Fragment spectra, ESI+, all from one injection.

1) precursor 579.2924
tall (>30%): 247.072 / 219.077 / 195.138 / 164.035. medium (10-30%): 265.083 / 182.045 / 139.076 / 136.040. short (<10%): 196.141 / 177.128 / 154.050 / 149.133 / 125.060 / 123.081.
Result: Tentative composition C29H43N2O10+. (p = 0.72). tR 6.2 min.
Peaks:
123.081: C8H11O+
125.060: C7H9O2+
136.040: C7H6NO2+
139.076: C8H11O2+
149.133: C11H17+
154.050: C7H8NO3+
164.035: C8H6NO3+
182.045: C8H8NO4+
195.138: C12H19O2+
219.077: C11H11N2O3+
247.072: C12H11N2O4+
265.083: C12H13N2O5+

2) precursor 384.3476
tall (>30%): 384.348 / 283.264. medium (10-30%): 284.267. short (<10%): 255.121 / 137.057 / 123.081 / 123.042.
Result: Tentative composition C23H46NO3+. (p = 0.82). tR 7.4 min.
Peaks:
283.264: C18H35O2+ (loss of C5H11NO)
384.348: C23H46NO3+ (precursor)

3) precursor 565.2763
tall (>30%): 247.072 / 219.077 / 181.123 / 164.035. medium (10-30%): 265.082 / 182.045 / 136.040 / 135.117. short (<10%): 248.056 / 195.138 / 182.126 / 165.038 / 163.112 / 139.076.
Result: Tentative composition C28H41N2O10+. (p = 0.79). tR 5.9 min.
Peaks:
135.117: C10H15+
136.040: C7H6NO2+
139.076: C8H11O2+
163.112: C11H15O+
164.035: C8H6NO3+
181.123: C11H17O2+
182.045: C8H8NO4+
195.138: C12H19O2+
219.077: C11H11N2O3+
247.072: C12H11N2O4+
248.056: C12H10NO5+
265.082: C12H13N2O5+

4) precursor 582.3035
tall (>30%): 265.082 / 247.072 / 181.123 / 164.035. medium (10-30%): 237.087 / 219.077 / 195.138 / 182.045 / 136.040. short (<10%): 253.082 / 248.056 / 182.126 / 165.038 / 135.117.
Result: C28H44N3O10+; most likely C28H40N2O10 as [M+NH4]+. No structure assigned. Another ion of the same compound would help confirm this. (p = 0.82). tR 5.9 min.
Peaks:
135.117: C10H15+
136.040: C7H6NO2+
164.035: C8H6NO3+
181.123: C11H17O2+
182.045: C8H8NO4+
195.138: C12H19O2+
219.077: C11H11N2O3+
237.087: C11H13N2O4+
247.072: C12H11N2O4+
248.056: C12H10NO5+
253.082: C11H13N2O5+
265.082: C12H13N2O5+

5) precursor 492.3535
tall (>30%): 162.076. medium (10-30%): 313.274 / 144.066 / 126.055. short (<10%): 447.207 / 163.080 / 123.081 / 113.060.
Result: C25H50NO8+; most likely C25H49NO8 as [M+H]+. No structure assigned. (p = 0.88). tR 6.9 min.
Structure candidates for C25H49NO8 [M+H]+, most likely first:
CCCCCCCCCCCCCCCC(=O)OCC(O)COC1OC(CO)C(O)C(O)C1N (in silico), p=0.19
other, p=0.81
Peaks:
126.055: C6H8NO2+
144.066: C6H10NO3+
162.076: C6H12NO4+
313.274: C19H37O3+ (loss of C6H13NO5)

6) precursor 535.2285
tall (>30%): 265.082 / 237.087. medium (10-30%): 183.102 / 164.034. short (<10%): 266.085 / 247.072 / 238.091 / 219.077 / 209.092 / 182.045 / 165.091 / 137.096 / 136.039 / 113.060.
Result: Candidate ion formulas, none certain: C26H35N2O10+ (91% of fragment height). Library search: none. tR 6.7 min.

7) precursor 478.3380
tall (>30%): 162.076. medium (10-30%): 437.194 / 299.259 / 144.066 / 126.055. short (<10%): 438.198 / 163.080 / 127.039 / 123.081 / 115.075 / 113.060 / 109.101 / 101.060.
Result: Tentative composition C24H48NO8+. (p = 0.51). tR 6.6 min.
Peaks:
123.081: C8H11O+
162.076: C6H12NO4+
299.259: C18H35O3+ (loss of C6H13NO5)

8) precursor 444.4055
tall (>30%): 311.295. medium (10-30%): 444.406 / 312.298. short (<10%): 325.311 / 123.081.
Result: Tentative composition C26H54NO4+. (p = 0.68). tR 7.8 min.
Structure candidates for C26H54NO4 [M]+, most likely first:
CCCCCCCCCCCCCCCCCC(=O)OCC[N+](C)(C)CCOCCO (in silico), p=0.11
other, p=0.89
Peaks:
311.295: C20H39O2+ (loss of C6H15NO2)
325.311: C21H41O2+ (loss of C5H13NO2)
444.406: C26H54NO4+ (precursor)

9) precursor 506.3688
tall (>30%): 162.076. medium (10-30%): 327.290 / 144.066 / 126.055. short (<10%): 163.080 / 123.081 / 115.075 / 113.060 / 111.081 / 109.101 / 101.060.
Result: Tentative composition C26H52NO8+. (p = 0.64). tR 7.1 min.
Peaks:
123.081: C8H11O+
126.055: C6H8NO2+
144.066: C6H10NO3+
162.076: C6H12NO4+
327.290: C20H39O3+ (loss of C6H13NO5)

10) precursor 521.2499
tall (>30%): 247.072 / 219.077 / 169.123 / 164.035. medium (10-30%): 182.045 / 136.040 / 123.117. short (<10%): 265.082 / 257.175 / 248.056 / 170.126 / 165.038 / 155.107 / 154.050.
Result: [M+H]+ of C26H36N2O9; probably Antimycin A3, CCCCC1C(=O)OC(C)C(NC(=O)c2cccc(NC=O)c2O)C(=O)OC(C)C1OC(=O)CC(C)C or a near isomer. Another ion of the same compound would help confirm this. (p = 0.89). tR 6.9 min.
Peaks:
123.117: C9H15+
136.040: C7H6NO2+
154.050: C7H8NO3+
164.035: C8H6NO3+
169.123: C10H17O2+
182.045: C8H8NO4+
219.077: C11H11N2O3+
247.072: C12H11N2O4+
265.082: C12H13N2O5+

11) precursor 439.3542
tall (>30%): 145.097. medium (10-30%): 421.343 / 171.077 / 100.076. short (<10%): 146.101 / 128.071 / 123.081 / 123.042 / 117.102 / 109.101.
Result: C25H47N2O4+; most likely C25H46N2O4 as [M+H]+. No structure assigned. (p = 0.84). tR 7.9 min.
Peaks:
100.076: C5H10NO+
145.097: C6H13N2O2+
171.077: C7H11N2O3+
421.343: C25H45N2O3+ (loss of H2O)

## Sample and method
Sample origin: Streptomyces sp.
Instrument: Q Exactive
Medium: ISP-2 agar
Method: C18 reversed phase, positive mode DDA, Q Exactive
Material: culture extract
Extract: methanol
Time: 14 days
Dataset: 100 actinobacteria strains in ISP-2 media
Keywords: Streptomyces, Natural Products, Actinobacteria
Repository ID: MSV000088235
